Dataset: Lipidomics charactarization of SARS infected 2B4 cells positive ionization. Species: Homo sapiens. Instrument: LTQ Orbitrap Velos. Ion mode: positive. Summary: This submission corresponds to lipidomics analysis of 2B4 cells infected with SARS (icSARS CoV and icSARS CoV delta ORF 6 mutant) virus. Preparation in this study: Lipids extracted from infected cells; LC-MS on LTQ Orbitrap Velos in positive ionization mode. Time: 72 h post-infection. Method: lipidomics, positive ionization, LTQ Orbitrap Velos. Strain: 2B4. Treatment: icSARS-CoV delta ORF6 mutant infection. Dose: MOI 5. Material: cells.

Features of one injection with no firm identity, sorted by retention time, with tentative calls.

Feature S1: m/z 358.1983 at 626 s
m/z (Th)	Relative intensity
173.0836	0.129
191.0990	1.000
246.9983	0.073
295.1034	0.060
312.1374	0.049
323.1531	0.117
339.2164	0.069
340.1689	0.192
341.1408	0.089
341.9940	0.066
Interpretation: Composition C21H28NO4+; not identified further. This scan alone may not settle the call. Some main peaks are unassigned, so the spectrum may be mixed.

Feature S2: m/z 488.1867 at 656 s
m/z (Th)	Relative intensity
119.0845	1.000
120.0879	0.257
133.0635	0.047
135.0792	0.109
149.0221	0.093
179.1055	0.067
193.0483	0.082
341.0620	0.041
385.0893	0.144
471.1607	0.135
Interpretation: Losses from the precursor: NH3 to 471.1607. Fragments with one fitting formula: 135.0792 C9H11O+, 119.0845 C9H11+. Candidate ion formulas, none certain: C17H34N3O11S+, score 0.29.

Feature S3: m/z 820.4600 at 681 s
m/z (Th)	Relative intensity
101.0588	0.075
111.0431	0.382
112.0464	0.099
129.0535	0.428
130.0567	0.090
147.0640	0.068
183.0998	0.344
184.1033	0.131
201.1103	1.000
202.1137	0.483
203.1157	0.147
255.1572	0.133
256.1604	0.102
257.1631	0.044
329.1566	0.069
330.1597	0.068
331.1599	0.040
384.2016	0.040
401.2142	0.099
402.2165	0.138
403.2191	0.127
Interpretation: Fragments with one fitting formula: 147.0640 C6H11O4+, 129.0535 C6H9O3+, 111.0431 C6H7O2+, 101.0588 C5H9O2+.

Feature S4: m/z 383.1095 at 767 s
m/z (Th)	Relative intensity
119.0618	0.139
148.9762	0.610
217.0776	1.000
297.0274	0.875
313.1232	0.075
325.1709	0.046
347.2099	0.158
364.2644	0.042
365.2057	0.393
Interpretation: Unassigned.

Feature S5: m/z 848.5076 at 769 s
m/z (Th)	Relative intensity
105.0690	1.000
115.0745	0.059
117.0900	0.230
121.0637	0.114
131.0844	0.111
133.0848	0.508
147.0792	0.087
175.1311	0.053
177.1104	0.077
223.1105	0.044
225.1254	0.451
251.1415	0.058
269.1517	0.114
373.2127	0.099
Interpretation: Fragments with one fitting formula: 133.0848 C6H13O3+, 131.0844 C10H11+, 121.0637 C8H9O+, 117.0900 C6H13O2+, 115.0745 C6H11O2+, 105.0690 C8H9+.

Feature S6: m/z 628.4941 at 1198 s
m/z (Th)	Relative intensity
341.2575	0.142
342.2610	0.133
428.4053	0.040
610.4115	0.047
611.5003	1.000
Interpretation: Composition C32H70NO10+; not identified further. This scan alone may not settle the call.

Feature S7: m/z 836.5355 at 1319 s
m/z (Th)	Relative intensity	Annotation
651.5522	1.000	C40H75O6+
818.6412	0.126
Interpretation: Composition C46H79NO10P+; not identified further. This scan alone may not settle the call.

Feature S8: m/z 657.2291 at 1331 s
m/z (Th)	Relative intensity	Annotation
204.0622	0.316
274.0528	0.866	C10H12NO8+
292.0582	1.000	C17H10NO4+
366.0997	0.332	C13H20NO11+
454.1267	0.317	C17H26O14+•
584.3688	0.083
600.3168	0.083
622.3713	0.194
638.7073	0.078
639.5852	0.354
640.4617	0.212
Interpretation: Ion C25H41N2O18+, likely [M+H-H2O]+ of C25H42N2O19; structure open. This scan alone may not settle the call.
Ranked candidates for C25H42N2O19 [M+H-H2O]+: Adgggg, CC(=O)NC1C(O)CC(OC2C(O)C(CO)OC(OC3C(O)C(CO)OC(O)C3NC(C)=O)C2O)(C(=O)O)OC1C(O)C(O)CO: 0.26; CC(=O)NC1C(O)CC(OC2C(O)C(CO)OC(OC3C(O)C(O)OC(CO)C3O)C2NC(C)=O)(C(=O)O)OC1C(O)C(O)CO: 0.06; CC(=O)NC1C(O)CC(OC2C(O)C(CO)OC(OC3C(CO)OC(O)C(O)C3O)C2NC(C)=O)(C(=O)O)OC1C(O)C(O)CO: 0.05; 3-Sialyl-N-acetyllactosamine, CC(=O)NC1OC(CO)C(OC2OC(CO)C(O)C(OC3(C(=O)O)CC(O)C(NC(C)=O)C(C(O)C(O)CO)O3)C2O)C(O)C1O: 0.04; beta-Galp-(1->3)-[beta-Neup5Ac-(2->6)]-GalpNAc, CC(=O)NC1C(O)CC(OCC2OC(O)C(NC(C)=O)C(OC3OC(CO)C(O)C(O)C3O)C2O)(C(=O)O)OC1C(O)C(O)CO: 0.04; other: 0.55

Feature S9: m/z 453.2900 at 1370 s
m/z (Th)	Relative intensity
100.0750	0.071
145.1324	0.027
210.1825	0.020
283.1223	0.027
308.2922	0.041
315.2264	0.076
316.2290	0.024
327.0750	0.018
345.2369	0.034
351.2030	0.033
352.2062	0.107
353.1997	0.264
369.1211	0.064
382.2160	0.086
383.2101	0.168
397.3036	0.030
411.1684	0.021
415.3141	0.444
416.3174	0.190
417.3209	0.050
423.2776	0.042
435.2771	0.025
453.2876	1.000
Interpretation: Fragments with one fitting formula: 145.1324 C7H17N2O+, 100.0750 C5H10NO+.

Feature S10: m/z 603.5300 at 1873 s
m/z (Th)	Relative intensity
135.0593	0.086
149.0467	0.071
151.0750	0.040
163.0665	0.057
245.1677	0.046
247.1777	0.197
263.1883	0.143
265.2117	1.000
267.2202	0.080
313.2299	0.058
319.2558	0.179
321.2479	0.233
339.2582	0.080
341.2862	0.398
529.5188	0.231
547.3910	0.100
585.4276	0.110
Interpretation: Composition C39H71O4+; not identified further. This scan alone may not settle the call.

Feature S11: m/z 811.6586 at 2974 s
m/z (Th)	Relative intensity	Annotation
184.0587	1.000
627.5870	0.131
628.6005	0.106
751.5945	0.733	C45H84O6P+
752.5999	0.625	C45H85O6P+•
793.7207	0.221
Interpretation: Tentative composition C47H92N2O6P+.

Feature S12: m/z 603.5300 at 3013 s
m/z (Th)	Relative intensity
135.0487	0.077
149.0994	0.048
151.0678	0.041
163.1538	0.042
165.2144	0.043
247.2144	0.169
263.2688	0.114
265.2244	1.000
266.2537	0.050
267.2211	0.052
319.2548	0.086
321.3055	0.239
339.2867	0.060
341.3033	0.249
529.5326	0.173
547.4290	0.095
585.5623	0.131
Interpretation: Tentative composition C39H71O4+.

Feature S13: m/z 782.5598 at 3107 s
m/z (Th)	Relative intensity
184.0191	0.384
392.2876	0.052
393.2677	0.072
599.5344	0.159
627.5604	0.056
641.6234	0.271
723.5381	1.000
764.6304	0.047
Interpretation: Tentative composition C42H82NNaO8P+.

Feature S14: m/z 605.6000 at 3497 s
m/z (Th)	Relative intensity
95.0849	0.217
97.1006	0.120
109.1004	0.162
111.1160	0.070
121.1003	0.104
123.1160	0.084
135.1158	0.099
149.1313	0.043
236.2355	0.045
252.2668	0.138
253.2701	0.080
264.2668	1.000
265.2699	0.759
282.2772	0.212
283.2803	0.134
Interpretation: Fragments with one fitting formula: 135.1158 C10H15+, 123.1160 C9H15+, 121.1003 C9H13+, 111.1160 C8H15+, 109.1004 C8H13+, 97.1006 C7H13+, 95.0849 C7H11+.

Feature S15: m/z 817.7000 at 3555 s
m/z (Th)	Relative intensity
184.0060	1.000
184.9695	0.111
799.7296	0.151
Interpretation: Tentative composition C47H96N2O6P+. The selected precursor is its M+2 isotope peak.

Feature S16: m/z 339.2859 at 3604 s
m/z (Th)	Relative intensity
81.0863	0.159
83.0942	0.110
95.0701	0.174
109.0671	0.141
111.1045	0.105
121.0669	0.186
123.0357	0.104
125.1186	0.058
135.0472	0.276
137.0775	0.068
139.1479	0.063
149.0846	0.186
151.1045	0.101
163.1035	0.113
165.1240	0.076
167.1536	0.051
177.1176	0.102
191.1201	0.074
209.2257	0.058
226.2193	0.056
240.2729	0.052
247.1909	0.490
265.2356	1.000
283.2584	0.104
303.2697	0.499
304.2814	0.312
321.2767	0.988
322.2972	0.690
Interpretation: Composition C21H39O3+; not identified further. This scan alone may not settle the call. Some main peaks are unassigned, so the spectrum may be mixed.

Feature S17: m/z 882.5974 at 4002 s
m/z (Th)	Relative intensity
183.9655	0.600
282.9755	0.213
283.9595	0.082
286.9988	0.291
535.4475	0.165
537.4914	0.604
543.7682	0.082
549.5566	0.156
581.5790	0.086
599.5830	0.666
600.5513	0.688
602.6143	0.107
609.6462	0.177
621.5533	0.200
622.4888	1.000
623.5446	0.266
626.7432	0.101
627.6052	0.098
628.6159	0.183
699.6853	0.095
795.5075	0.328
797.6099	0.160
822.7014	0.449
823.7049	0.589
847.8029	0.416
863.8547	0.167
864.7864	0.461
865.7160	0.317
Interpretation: Tentative composition C45H89NO13P+. This ion alone may not settle the call.

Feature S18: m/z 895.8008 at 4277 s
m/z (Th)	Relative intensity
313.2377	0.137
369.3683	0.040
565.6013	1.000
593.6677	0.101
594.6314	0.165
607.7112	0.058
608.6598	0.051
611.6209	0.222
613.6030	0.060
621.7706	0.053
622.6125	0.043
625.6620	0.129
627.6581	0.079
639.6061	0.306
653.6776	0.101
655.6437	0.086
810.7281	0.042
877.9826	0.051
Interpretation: Composition C59H107O5+; not identified further. This scan alone may not settle the call.

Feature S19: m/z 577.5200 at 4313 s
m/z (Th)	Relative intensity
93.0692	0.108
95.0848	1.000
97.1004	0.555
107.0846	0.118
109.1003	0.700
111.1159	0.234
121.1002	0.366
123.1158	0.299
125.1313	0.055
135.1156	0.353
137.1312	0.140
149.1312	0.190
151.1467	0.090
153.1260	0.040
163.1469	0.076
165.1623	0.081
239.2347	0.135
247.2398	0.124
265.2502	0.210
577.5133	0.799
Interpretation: Fragments with one fitting formula: 165.1623 C12H21+, 163.1469 C12H19+, 151.1467 C11H19+, 149.1312 C11H17+, 137.1312 C10H17+, 135.1156 C10H15+, 125.1313 C9H17+, 123.1158 C9H15+, 121.1002 C9H13+, 111.1159 C8H15+, 109.1003 C8H13+, 107.0846 C8H11+, 97.1004 C7H13+, 95.0848 C7H11+, 93.0692 C7H9+.
